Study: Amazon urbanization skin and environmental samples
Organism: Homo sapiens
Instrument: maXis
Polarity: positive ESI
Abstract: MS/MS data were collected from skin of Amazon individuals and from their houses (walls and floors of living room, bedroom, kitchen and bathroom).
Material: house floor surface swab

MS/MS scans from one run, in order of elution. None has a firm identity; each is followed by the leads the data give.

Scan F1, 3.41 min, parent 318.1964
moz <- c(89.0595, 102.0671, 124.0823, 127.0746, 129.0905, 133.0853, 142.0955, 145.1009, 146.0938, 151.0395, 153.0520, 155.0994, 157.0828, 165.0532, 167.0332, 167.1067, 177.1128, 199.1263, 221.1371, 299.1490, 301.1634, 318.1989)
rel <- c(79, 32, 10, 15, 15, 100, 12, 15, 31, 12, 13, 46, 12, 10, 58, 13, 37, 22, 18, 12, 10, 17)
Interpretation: By mass alone: 145.1009 C11H13+, 89.0595 C4H9O2+. Possible markers: 89.0595 (polyethylene glycol unit).

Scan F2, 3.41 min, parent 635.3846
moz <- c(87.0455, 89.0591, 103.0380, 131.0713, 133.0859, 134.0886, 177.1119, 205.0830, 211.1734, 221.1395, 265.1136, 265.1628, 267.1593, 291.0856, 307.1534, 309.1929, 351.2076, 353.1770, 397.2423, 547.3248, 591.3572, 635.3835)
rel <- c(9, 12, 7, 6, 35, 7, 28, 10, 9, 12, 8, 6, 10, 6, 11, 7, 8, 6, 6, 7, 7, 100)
ion <- c(NA, "C4H9O2+ (*CCOCCO)", "C4H7O3+", "C6H11O3+", "C6H13O3+ (*CCOCCOCCO)", NA, "C8H17O4+ (*CCOCCOCCOCCO)", NA, NA, "C10H21O5+ (*CCOCCOCCOCCOCCO)", NA, "C12H25O6+ (*CCOCCOCCOCCOCCOCCO)", "C15H23O4+", "C15H15O6+", "C17H23O5+", "C14H29O7+ (*CCOCCOCCOCCOCCOCCOCCO)", NA, NA, "C18H37O9+ (*CCOCCOCCOCCOCCOCCOCCOCCOCCO)", NA, "C26H55O14+ (loss of C2H4O)", "C28H59O15+ (precursor)")
Interpretation: Likely HO-PEG14-OH, OCCOCCOCCOCCOCCOCCOCCOCCOCCOCCOCCOCCOCCOCCO (C28H58O15, [M+H]+). Class: Organooxygen compounds.
Candidates for C28H58O15 [M+H]+, with the chance of each: 0.84 HO-PEG14-OH, OCCOCCOCCOCCOCCOCCOCCOCCOCCOCCOCCOCCOCCOCCO | 0.16 something else

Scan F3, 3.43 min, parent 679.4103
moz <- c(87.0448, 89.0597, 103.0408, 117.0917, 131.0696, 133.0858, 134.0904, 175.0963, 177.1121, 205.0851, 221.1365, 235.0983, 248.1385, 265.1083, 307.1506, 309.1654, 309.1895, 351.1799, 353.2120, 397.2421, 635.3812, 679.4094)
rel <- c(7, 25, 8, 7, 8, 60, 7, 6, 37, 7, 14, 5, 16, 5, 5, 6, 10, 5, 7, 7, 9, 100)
ion <- c("C4H7O2+", "C4H9O2+", NA, "C6H13O2+", "C6H11O3+", "C6H13O3+", NA, "C8H15O4+", "C8H17O4+", "C12H13O3+", NA, NA, NA, "C14H17O5+", NA, "C24H21+", "C14H29O7+", "C19H27O6+", "C23H29O3+", "C18H37O9+", "C28H59O15+ (loss of C2H4O)", "C30H63O16+ (precursor)")
Interpretation: Tentatively HO-PEG15-OH, OCCOCCOCCOCCOCCOCCOCCOCCOCCOCCOCCOCCOCCOCCOCCO (C30H62O16, [M+H]+). Class: Organooxygen compounds.
Candidates for C30H62O16 [M+H]+, with the chance of each: 0.65 HO-PEG15-OH, OCCOCCOCCOCCOCCOCCOCCOCCOCCOCCOCCOCCOCCOCCOCCO | 0.35 something else
